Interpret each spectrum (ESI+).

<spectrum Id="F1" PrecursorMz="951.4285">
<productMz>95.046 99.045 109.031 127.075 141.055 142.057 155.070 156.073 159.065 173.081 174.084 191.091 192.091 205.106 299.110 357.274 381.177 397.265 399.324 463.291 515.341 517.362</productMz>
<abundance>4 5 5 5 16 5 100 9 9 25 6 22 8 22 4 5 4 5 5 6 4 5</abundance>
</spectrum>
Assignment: Low-mass fragments fit 155.070 C8H11O3+, 141.055 C7H9O3+, 127.075 C7H11O2+. Formula: undetermined. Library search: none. tR 7.6 min.

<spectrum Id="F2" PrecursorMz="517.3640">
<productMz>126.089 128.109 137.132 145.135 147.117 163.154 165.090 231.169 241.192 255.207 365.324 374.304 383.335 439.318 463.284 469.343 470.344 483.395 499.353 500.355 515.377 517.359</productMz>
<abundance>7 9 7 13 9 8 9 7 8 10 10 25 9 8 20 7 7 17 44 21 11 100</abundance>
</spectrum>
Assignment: Losses from the precursor: H2O to 499.353, C6H6 to 439.318. Low-mass fragments fit 163.154 C6H19N4O+, 147.117 C11H15+, 137.132 C10H17+. Formula: undetermined. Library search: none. tR 7.6 min.

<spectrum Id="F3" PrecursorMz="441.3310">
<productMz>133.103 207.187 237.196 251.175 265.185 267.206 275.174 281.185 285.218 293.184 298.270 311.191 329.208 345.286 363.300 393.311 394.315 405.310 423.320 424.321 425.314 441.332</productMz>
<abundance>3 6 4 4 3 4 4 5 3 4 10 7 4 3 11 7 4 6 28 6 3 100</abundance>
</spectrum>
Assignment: Losses from the precursor: H2O to 423.320, 2 H2O to 405.310. Formula: undetermined. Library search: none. tR 7.7 min.

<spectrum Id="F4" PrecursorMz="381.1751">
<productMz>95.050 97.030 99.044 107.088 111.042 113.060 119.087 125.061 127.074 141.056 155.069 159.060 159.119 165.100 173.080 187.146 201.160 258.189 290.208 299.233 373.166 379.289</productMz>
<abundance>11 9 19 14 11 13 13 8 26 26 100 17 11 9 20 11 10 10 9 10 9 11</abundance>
<ann>"" "" "C5H7O2+" "" "" "C6H9O2+" "" "" "C7H11O2+" "" "C8H11O3+" "" "" "" "C8H13O4+" "" "" "" "" "" "" ""</ann>
</spectrum>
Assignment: Tentative composition C16H29O10+. tR 7.7 min.

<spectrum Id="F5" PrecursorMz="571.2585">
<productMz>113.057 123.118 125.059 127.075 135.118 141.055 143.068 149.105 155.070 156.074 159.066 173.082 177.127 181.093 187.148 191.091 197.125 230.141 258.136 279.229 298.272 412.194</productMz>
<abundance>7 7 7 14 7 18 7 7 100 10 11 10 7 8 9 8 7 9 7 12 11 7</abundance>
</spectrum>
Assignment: Low-mass fragments fit 155.070 C8H11O3+, 141.055 C7H9O3+, 123.118 C9H15+. Formula: undetermined. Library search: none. tR 7.9 min.

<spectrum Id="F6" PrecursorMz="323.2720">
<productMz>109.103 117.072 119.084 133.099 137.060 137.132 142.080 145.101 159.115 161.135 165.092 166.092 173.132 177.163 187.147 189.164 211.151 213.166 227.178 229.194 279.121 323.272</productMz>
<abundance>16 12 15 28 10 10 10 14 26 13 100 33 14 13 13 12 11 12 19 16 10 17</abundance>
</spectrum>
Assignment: Low-mass fragments fit 173.132 C13H17+, 165.092 C10H13O2+, 145.101 C11H13+, 137.132 C10H17+. Formula: undetermined. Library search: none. tR 7.9 min.

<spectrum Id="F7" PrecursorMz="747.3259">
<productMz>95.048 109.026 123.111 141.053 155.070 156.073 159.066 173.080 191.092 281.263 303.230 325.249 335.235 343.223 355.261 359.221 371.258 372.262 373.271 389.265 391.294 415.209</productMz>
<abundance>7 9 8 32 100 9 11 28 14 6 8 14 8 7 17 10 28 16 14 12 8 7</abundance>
<ann>"C6H7O+" "" "" "C5H7N3O2+•" "C8H11O3+" "" "" "C8H13O4+" "" "" "C20H31O2+" "C18H33N2O3+" "" "C17H31N2O5+" "" "" "C24H35O3+" "C22H34N3O2+" "" "C19H37N2O6+" "C23H39N2O3+" ""</ann>
</spectrum>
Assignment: Tentative composition C39H47N4O11+. This scan alone may not settle the call. tR 8.0 min.
Chance of each structure for C39H46N4O11 [M+H]+: 0.21 C=CC1=C(C)C(=Cc2[nH]c(Cc3[nH]c(C=C4NC(=O)C(C)=C4C=C)c(C)c3CCC(=O)OCC3OC(O)C(O)C(O)C3O)c(CCC(=O)O)c2C)NC1=O | 0.10 C=CC1=C(C)C(=Cc2[nH]c(Cc3[nH]c(C=C4NC(=O)C(C)=C4C=C)c(C)c3CCC(=O)O)c(CCC(=O)OC3OC(CO)C(O)C(O)C3O)c2C)NC1=O | 0.69 other

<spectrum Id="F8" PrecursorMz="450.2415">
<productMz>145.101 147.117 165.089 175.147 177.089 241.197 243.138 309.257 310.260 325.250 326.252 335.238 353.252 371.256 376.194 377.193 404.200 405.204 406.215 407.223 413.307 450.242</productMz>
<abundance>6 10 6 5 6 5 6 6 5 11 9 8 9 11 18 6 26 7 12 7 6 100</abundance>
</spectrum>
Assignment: Losses from the precursor: C2H6O to 404.200. Low-mass fragments fit 147.117 C11H15+, 145.101 C11H13+. Formula: undetermined. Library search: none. tR 8.1 min.

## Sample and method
Listed for the study as a whole: Homo sapiens, Rattus norvegicus
MS platform: maXis
Preparation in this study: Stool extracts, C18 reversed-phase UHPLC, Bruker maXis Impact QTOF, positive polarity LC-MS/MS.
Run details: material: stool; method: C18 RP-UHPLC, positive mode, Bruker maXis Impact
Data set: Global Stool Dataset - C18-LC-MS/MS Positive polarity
